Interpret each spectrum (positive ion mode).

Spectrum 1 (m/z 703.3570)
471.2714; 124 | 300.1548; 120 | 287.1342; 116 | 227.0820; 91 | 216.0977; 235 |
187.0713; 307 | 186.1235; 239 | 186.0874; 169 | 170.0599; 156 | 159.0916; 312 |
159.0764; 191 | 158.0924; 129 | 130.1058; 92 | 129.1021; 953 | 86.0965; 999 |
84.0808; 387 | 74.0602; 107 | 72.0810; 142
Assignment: Small ions: 159.0916 C10H11N2+, 159.0764 C6H11N2O3+, 158.0924 C6H12N3O2+, 129.1021 C6H13N2O+, 86.0965 C5H12N+, 84.0808 C5H10N+, 74.0602 C3H8NO+, 72.0810 C4H10N+. No formula scored well. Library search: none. RT = 2.6 min

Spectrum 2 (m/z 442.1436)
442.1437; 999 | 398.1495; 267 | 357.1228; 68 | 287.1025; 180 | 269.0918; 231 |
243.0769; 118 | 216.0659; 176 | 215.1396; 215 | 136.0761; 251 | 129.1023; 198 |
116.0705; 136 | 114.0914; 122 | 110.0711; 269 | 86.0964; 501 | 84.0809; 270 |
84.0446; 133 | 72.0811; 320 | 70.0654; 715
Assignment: Small ions: 136.0761 C8H10NO+, 129.1023 C6H13N2O+, 116.0705 C5H10NO2+, 114.0914 C6H12NO+, 110.0711 C5H8N3+, 86.0964 C5H12N+, 84.0809 C5H10N+, 84.0446 C4H6NO+, 72.0811 C4H10N+, 70.0654 C4H8N+. Tentative formulas, best first: C22H24N3O5S+, score 0.12. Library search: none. RT = 1.9 min

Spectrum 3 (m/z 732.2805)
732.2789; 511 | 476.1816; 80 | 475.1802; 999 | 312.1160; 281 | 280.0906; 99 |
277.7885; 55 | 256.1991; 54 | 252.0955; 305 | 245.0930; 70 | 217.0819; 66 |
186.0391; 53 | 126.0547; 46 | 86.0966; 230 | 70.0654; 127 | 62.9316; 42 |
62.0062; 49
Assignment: Small ions: 86.0966 C5H12N+, 70.0654 C4H8N+. No formula scored well. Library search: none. RT = 1.9 min

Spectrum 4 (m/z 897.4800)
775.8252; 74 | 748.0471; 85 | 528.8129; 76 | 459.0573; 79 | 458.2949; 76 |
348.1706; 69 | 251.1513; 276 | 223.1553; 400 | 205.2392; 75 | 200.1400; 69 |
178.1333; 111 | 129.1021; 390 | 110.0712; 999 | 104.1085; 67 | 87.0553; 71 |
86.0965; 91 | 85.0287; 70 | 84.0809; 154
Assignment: Small ions: 129.1021 C6H13N2O+, 110.0712 C5H8N3+, 87.0553 C3H7N2O+, 86.0965 C5H12N+, 85.0287 C4H5O2+, 84.0809 C5H10N+. No formula scored well. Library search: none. RT = 1.9 min

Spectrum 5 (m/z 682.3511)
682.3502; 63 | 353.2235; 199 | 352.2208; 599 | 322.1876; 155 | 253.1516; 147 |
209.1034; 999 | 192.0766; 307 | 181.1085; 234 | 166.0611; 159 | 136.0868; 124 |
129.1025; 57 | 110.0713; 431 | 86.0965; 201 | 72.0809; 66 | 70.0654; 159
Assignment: Small ions: 136.0868 C7H10N3+, 129.1025 C6H13N2O+, 110.0713 C5H8N3+, 86.0965 C5H12N+, 72.0809 C4H10N+, 70.0654 C4H8N+. Tentative formulas, best first: C28H52N5O14+, score 0.09. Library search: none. RT = 2.4 min

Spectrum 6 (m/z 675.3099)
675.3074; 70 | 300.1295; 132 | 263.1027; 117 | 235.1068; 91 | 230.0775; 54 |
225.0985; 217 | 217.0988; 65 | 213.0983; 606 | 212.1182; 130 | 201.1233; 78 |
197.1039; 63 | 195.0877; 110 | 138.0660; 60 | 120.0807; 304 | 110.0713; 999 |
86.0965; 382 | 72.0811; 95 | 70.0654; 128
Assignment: Small ions: 138.0660 C6H8N3O+, 120.0807 C8H10N+, 110.0713 C5H8N3+, 86.0965 C5H12N+, 72.0811 C4H10N+, 70.0654 C4H8N+. No formula scored well. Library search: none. RT = 2.4 min

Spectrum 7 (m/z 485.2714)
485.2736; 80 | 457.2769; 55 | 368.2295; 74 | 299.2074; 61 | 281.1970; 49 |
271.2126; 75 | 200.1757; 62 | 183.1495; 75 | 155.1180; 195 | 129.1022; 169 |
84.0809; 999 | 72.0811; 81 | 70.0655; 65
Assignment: Best ion formula, uncertain: C21H37N6O7+. The call may need more than this one scan. RT = 2.0 min.
Fragment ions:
  70.0655 C4H8N+
  72.0811 C4H10N+
  84.0809 C5H10N+
  129.1022 C6H13N2O+
  155.1180 C8H15N2O+
  183.1495 C10H19N2O+
  200.1757 C10H22N3O+
  271.2126 C13H27N4O2+
  299.2074 C14H27N4O3+
  368.2295 C17H30N5O4+
  457.2769 C20H37N6O6+ (CO lost)
  485.2736 precursor

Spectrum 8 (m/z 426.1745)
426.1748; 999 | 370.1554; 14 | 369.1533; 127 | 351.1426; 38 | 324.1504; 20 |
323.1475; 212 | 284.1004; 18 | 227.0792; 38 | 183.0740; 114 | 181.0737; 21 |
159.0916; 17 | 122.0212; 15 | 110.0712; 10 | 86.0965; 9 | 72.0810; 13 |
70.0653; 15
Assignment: C19H25N5NaO5+; most likely C19H25N5O5 as [M+Na]+. No structure assigned. Class: Polypeptides. RT = 1.9 min.
Fragment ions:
  70.0653 C4H8N+
  72.0810 C4H10N+
  86.0965 C5H12N+
  110.0712 C5H8N3+
  122.0212 C4H5NNaO2+
  159.0916 C10H11N2+
  181.0737 C10H10N2Na+
  183.0740 C6H12N2NaO3+
  227.0792 C11H12N2NaO2+
  284.1004 C13H15N3NaO3+
  323.1475 C16H20N4NaO2+
  351.1426 C17H20N4NaO3+ (C2H5NO2 lost)
  369.1533 C17H22N4NaO4+ (C2H3NO lost)
  426.1748 precursor
Chance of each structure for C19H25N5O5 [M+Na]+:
  CC(N)C(=O)NC(C)C(=O)NC(Cc1c[nH]c2ccccc12)C(=O)NCC(=O)O (in silico): 0.21
  not listed: 0.79

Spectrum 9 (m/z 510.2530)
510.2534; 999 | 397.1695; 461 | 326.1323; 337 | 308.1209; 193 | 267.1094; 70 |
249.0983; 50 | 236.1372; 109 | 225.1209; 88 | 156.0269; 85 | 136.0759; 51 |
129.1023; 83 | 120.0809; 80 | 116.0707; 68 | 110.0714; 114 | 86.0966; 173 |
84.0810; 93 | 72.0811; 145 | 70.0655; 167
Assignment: C21H37N5NaO8+; most likely C21H37N5O8 as [M+Na]+. No structure assigned. Another ion of the same compound would help confirm this. RT = 2.2 min.
Fragment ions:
  70.0655 C4H8N+
  72.0811 C4H10N+
  84.0810 C5H10N+
  86.0966 C5H12N+
  110.0714 C5H8N3+
  116.0707 C5H10NO2+
  120.0809 C8H10N+
  129.1023 C6H13N2O+
  136.0759 C8H10NO+
  156.0269 C4H7NNaO4+
  225.1209 C9H18N2NaO3+
  236.1372 C10H19N3NaO2+
  249.0983 C11H13N4O3+
  326.1323 C12H21N3NaO6+
  397.1695 C15H26N4NaO7+
  510.2534 precursor

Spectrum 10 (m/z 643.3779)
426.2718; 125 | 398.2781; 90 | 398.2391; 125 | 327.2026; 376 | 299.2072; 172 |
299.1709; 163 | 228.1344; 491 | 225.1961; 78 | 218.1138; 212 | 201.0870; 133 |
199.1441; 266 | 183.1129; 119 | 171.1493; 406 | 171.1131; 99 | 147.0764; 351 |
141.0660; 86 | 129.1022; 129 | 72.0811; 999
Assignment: Small ions: 171.1493 C9H19N2O+, 171.1131 C8H15N2O2+, 147.0764 C5H11N2O3+, 141.0660 C6H9N2O2+, 129.1022 C6H13N2O+, 72.0811 C4H10N+. No formula scored well. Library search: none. RT = 2.2 min

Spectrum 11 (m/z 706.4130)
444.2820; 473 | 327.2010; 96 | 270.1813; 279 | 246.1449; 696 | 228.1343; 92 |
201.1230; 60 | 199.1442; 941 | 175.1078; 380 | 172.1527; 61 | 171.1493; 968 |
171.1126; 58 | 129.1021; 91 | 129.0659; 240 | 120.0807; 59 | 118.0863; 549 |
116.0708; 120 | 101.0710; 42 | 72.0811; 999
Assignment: Best ion formula, uncertain: C34H56N7O9+. RT = 2.0 min.
Fragment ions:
  72.0811 C4H10N+
  101.0710 C4H9N2O+
  116.0708 C5H10NO2+
  118.0863 C5H12NO2+
  120.0807 C8H10N+
  129.0659 C5H9N2O2+
  129.1021 C6H13N2O+
  171.1126 C8H15N2O2+
  171.1493 C9H19N2O+
  175.1078 C7H15N2O3+
  199.1442 C10H19N2O2+
  201.1230 C9H17N2O3+
  228.1343 C10H18N3O3+
  246.1449 C10H20N3O4+
  270.1813 C13H24N3O3+
  327.2010 C14H31O8+
  444.2820 C20H38N5O6+

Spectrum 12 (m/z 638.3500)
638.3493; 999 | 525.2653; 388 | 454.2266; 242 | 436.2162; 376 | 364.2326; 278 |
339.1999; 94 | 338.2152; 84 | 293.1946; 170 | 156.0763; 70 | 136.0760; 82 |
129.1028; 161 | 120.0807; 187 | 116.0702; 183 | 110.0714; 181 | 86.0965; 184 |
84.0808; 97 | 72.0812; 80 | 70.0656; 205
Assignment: Small ions: 156.0763 C6H10N3O2+, 136.0760 C8H10NO+, 129.1028 C6H13N2O+, 120.0807 C8H10N+, 116.0702 C5H10NO2+, 110.0714 C5H8N3+, 86.0965 C5H12N+, 84.0808 C5H10N+, 72.0812 C4H10N+, 70.0656 C4H8N+. No formula scored well. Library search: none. RT = 2.0 min

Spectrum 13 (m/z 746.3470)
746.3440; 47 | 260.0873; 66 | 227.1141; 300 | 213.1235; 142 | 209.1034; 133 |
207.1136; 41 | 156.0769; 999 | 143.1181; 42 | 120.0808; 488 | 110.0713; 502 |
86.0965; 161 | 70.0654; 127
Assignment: Small ions: 156.0769 C6H10N3O2+, 120.0808 C8H10N+, 110.0713 C5H8N3+, 86.0965 C5H12N+, 70.0654 C4H8N+. No formula scored well. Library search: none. RT = 2.2 min

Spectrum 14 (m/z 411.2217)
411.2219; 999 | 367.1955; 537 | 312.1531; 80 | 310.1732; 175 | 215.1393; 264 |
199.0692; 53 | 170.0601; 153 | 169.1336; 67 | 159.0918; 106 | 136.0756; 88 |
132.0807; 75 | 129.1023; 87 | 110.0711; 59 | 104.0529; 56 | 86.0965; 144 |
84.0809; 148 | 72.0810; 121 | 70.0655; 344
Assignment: Best ion formula, uncertain: C17H32N4NaO6+. RT = 2.1 min.
Fragment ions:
  70.0655 C4H8N+
  72.0810 C4H10N+
  84.0809 C5H10N+
  86.0965 C5H12N+
  110.0711 C5H8N3+
  129.1023 C6H13N2O+
  132.0807 C9H10N+
  136.0756 C8H10NO+
  159.0918 C10H11N2+
  169.1336 C9H17N2O+
  170.0601 C11H8NO+
  199.0692 C6H12N2NaO4+
  215.1393 C10H19N2O3+
  310.1732 C13H25N3NaO4+
  312.1531 C12H23N3NaO5+ (C5H9NO lost)
  367.1955 C15H28N4NaO5+ (C2H4O lost)
  411.2219 precursor

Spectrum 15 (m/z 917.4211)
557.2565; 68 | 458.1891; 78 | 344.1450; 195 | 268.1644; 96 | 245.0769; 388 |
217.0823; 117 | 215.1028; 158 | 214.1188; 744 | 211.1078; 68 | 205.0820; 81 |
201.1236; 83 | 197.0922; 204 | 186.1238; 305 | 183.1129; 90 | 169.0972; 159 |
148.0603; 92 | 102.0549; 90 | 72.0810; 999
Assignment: Small ions: 169.0972 C8H13N2O2+, 102.0549 C4H8NO2+, 72.0810 C4H10N+. No formula scored well. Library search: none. RT = 2.4 min

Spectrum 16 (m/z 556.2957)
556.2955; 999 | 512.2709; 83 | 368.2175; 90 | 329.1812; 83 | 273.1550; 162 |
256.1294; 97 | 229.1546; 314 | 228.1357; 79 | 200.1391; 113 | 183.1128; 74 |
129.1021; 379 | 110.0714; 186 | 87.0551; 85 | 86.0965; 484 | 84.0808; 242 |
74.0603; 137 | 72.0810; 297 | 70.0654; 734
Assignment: Small ions: 129.1021 C6H13N2O+, 110.0714 C5H8N3+, 87.0551 C3H7N2O+, 86.0965 C5H12N+, 84.0808 C5H10N+, 74.0603 C3H8NO+, 72.0810 C4H10N+, 70.0654 C4H8N+. No formula scored well. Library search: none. RT = 2.5 min

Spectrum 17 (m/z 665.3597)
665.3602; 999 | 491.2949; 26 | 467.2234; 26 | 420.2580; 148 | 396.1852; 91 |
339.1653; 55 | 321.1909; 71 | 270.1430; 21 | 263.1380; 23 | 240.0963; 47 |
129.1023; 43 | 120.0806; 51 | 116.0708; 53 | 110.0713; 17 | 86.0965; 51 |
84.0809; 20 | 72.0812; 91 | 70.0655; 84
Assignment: Small ions: 129.1023 C6H13N2O+, 120.0806 C8H10N+, 116.0708 C5H10NO2+, 110.0713 C5H8N3+, 86.0965 C5H12N+, 84.0809 C5H10N+, 72.0812 C4H10N+, 70.0655 C4H8N+. No formula scored well. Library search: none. RT = 2.2 min

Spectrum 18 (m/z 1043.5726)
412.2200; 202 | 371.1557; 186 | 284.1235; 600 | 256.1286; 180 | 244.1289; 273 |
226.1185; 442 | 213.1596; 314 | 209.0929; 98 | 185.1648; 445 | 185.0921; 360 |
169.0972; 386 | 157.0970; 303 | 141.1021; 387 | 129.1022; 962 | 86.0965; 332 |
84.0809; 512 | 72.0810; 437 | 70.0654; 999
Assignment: Small ions: 169.0972 C8H13N2O2+, 157.0970 C7H13N2O2+, 141.1021 C7H13N2O+, 129.1022 C6H13N2O+, 86.0965 C5H12N+, 84.0809 C5H10N+, 72.0810 C4H10N+, 70.0654 C4H8N+. No formula scored well. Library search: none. RT = 2.4 min

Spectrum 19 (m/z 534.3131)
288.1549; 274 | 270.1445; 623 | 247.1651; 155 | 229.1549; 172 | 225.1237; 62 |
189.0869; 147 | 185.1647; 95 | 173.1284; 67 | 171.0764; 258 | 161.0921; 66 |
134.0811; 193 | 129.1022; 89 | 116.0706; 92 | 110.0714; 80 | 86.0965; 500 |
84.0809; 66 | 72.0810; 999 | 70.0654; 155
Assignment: Tentative formulas, best first: C23H44N5O9+, score 0.51. The first would be C23H43N5O9 as [M+H]+. Assuming C23H44N5O9+: peaks explained: 288.1549 C12H22N3O5+, 270.1445 C12H20N3O4+, 247.1651 C11H23N2O4+, 229.1549 C11H21N2O3+, 225.1237 C11H17N2O3+, 189.0869 C7H13N2O4+, 185.1647 C10H21N2O+, 173.1284 C8H17N2O2+, 171.0764 C7H11N2O3+, 161.0921 C6H13N2O3+, 134.0811 C5H12NO3+, 129.1022 C6H13N2O+, 116.0706 C5H10NO2+, 110.0714 C5H8N3+, 86.0965 C5H12N+, 84.0809 C5H10N+, 72.0810 C4H10N+, 70.0654 C4H8N+. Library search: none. RT = 2.5 min

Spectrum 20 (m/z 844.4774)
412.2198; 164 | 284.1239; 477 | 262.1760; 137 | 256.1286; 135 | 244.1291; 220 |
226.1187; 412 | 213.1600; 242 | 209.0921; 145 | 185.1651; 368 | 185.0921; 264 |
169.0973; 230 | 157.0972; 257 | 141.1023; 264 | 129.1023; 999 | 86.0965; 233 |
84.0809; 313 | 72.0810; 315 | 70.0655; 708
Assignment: Small ions: 169.0973 C8H13N2O2+, 157.0972 C7H13N2O2+, 141.1023 C7H13N2O+, 129.1023 C6H13N2O+, 86.0965 C5H12N+, 84.0809 C5H10N+, 72.0810 C4H10N+, 70.0655 C4H8N+. No formula scored well. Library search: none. RT = 2.1 min

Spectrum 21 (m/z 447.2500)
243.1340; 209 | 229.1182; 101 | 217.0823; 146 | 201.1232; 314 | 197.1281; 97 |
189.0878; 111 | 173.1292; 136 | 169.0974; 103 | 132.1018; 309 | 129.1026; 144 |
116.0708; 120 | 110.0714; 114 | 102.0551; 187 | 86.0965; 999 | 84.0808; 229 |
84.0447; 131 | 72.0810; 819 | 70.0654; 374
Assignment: Small ions: 169.0974 C8H13N2O2+, 132.1018 C6H14NO2+, 129.1026 C6H13N2O+, 116.0708 C5H10NO2+, 110.0714 C5H8N3+, 102.0551 C4H8NO2+, 86.0965 C5H12N+, 84.0808 C5H10N+, 84.0447 C4H6NO+, 72.0810 C4H10N+, 70.0654 C4H8N+. Tentative formulas, best first: C24H35N2O6+, score 0.11. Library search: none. RT = 1.8 min

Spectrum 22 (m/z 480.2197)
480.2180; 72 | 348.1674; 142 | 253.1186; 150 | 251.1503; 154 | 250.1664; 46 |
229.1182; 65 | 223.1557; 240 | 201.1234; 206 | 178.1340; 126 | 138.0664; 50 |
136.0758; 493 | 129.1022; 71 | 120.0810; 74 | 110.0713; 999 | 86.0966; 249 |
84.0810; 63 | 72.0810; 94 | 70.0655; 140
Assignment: Best ion formula, uncertain: C20H30N7O7+. RT = 2.2 min.
Fragment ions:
  70.0655 C4H8N+
  72.0810 C4H10N+
  84.0810 C5H10N+
  86.0966 C5H12N+
  110.0713 C5H8N3+
  120.0810 C8H10N+
  129.1022 C6H13N2O+
  136.0758 C8H10NO+
  138.0664 C6H8N3O+
  178.1340 C10H16N3+
  201.1234 C9H17N2O3+
  223.1557 C11H19N4O+
  229.1182 C10H17N2O4+
  250.1664 C12H20N5O+
  251.1503 C12H19N4O2+
  348.1674 C16H22N5O4+
  480.2180 precursor

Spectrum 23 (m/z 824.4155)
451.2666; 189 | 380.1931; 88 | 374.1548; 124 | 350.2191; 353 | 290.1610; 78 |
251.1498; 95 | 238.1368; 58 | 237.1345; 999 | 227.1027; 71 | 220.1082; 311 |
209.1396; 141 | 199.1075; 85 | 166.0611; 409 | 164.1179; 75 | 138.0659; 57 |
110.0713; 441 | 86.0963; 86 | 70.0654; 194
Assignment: Small ions: 164.1179 C9H14N3+, 138.0659 C6H8N3O+, 110.0713 C5H8N3+, 86.0963 C5H12N+, 70.0654 C4H8N+. No formula scored well. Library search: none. RT = 2.3 min

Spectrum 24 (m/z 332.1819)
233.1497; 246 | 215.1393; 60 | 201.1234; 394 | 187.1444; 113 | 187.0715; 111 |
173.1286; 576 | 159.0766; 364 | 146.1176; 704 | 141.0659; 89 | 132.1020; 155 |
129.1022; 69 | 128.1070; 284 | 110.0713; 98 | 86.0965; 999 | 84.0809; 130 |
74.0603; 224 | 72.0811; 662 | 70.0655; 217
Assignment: Best ion formula, uncertain: C14H26N3O6+. RT = 2.2 min.
Fragment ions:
  70.0655 C4H8N+
  72.0811 C4H10N+
  74.0603 C3H8NO+
  84.0809 C5H10N+
  86.0965 C5H12N+
  110.0713 C5H8N3+
  128.1070 C7H14NO+
  129.1022 C6H13N2O+
  132.1020 C6H14NO2+
  141.0659 C6H9N2O2+
  146.1176 C7H16NO2+
  159.0766 C6H11N2O3+
  173.1286 C8H17N2O2+
  187.0715 C7H11N2O4+
  187.1444 C9H19N2O2+
  201.1234 C9H17N2O3+
  215.1393 C10H19N2O3+
  233.1497 C10H21N2O4+ (C4H5NO2 lost)

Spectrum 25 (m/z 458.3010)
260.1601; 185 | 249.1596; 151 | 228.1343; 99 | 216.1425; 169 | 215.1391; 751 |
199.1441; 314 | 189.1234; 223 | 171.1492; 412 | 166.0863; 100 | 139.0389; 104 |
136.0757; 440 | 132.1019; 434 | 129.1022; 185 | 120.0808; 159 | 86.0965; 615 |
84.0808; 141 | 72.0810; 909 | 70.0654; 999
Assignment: Tentative formulas, best first: C26H40N3O4+, score 0.62. The first would be C26H39N3O4 as [M+H]+. Assuming C26H40N3O4+: assigned ions: 260.1601 C11H22N3O4+, 249.1596 C14H21N2O2+, 228.1343 C10H18N3O3+, 215.1391 C10H19N2O3+, 199.1441 C10H19N2O2+, 189.1234 C8H17N2O3+, 171.1492 C9H19N2O+, 166.0863 C9H12NO2+, 139.0389 C7H7O3+, 136.0757 C8H10NO+, 132.1019 C6H14NO2+, 129.1022 C6H13N2O+, 120.0808 C8H10N+, 86.0965 C5H12N+, 84.0808 C5H10N+, 72.0810 C4H10N+, 70.0654 C4H8N+. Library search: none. RT = 2.6 min

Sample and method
Source: Homo sapiens
Instrument: Q Exactive
Preparation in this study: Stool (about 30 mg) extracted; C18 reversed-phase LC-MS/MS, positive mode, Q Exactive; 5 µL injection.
Clinical group: inflammatory bowel disease
Material: feces
Method: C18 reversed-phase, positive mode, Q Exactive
Study: SEED - Hyperbaric
